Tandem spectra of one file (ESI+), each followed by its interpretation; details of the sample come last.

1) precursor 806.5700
146.982 42 C2H5NaO4P+
601.521 24 C39H69O4+
623.504 100
747.496 57 C41H73NaO8P+ (loss of C3H9N)
806.571 33 precursor
Annotation: Probably PC 36:3, C44H82NO8P, as [M+Na]+. Retention 1169 s.

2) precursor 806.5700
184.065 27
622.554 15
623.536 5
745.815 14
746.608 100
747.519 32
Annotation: Ion formula probably C46H81NO8P+. Much of the strong signal is not assigned to this ion. Retention 1062 s.

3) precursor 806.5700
184.025 100 C7H6NO5+
622.529 10
626.618 6
745.694 9
746.567 67
747.520 24 C43H74NO7P+•
Annotation: Probably PC 38:6, C46H80NO8P, as [M+H]+. A better scan would help confirm this. Retention 1083 s.

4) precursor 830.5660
146.982 48 C2H5NaO4P+
625.521 21 C41H69O4+
647.503 100
771.496 17 C43H73NaO8P+ (loss of C3H9N)
830.571 5 precursor
Annotation: C46H82NNaO8P+; most likely C46H82NO8P as [M+Na]+. No structure assigned. Likely class: Glycerophospholipids. Retention 1129 s.

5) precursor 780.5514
146.982 100 C2H5NaO4P+
184.074 7
465.239 6 C23H39NaO6P+
575.505 49 C37H67O4+
597.487 82
721.479 24 C39H71NaO8P+ (loss of C3H9N)
780.551 8 precursor
Annotation: C42H80NNaO8P+; most likely C42H80NO8P as [M+Na]+. No structure assigned. Likely class: Glycerophospholipids. Retention 1143 s.

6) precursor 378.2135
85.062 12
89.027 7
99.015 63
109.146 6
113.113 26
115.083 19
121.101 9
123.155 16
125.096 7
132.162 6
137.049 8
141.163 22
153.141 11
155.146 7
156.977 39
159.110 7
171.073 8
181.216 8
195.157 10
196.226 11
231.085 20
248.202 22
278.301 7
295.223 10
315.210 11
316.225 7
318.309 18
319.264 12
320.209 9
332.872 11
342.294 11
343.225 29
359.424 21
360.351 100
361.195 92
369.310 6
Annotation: Ion formula probably C17H32NO8+. A better scan would help confirm this. Retention 1067 s.

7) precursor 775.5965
146.982 100
474.299 6 C24H45NO6P+
570.549 48
571.553 13
592.531 69 C37H70NO4+
593.535 18
716.524 20 C39H75NO8P+ (loss of C3H9N)
717.529 6
775.598 8 precursor
Annotation: Ion formula probably C42H84N2O8P+. A better scan would help confirm this. Retention 1158 s.

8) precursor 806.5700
146.982 50 C2H5NaO4P+
601.521 28 C39H69O4+
623.504 100
747.496 56 C41H73NaO8P+ (loss of C3H9N)
806.571 34 precursor
Annotation: Probably PC 36:3, C44H82NO8P, as [M+Na]+. Retention 1145 s.

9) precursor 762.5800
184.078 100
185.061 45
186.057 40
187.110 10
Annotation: Ion formula probably C45H81NO6P+. Much of the strong signal is not assigned to this ion. Retention 1135 s.

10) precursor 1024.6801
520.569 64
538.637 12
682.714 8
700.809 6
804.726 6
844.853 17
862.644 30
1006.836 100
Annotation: Ion formula probably C52H98NO18+. A better scan would help confirm this. Much of the strong signal is not assigned to this ion. Retention 1063 s.

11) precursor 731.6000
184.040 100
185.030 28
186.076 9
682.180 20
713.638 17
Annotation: Tentatively the lipid SM 36:2;O2 (C41H81N2O6P, [M+H]+). The selected precursor is its M+2 isotope peak. Retention 1114 s.

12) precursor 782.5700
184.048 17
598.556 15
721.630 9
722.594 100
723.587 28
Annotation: Ion formula probably C44H81NO8P+. Retention 1145 s.

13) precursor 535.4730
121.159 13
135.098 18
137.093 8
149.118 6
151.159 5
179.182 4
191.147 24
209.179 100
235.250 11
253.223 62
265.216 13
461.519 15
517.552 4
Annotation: Ion formula C34H63O4+; adduct and structure open. A better scan would help confirm this. Retention 1079 s.

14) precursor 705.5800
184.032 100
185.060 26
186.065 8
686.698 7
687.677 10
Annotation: Ranked ion formulas (unconfirmed): C40H82O7P+ (72% of fragment height). Retention 1107 s.

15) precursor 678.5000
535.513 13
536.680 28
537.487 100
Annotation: Ion formula probably C36H71NO8P+. The selected precursor is its M+2 isotope peak. Retention 1081 s.

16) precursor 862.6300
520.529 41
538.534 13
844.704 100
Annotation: Ion formula probably C46H88NO13+. A better scan would help confirm this. Much of the strong signal is not assigned to this ion. Retention 1095 s.

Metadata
Species: Homo sapiens
Acquired on: LTQ Velos ETD
Sample: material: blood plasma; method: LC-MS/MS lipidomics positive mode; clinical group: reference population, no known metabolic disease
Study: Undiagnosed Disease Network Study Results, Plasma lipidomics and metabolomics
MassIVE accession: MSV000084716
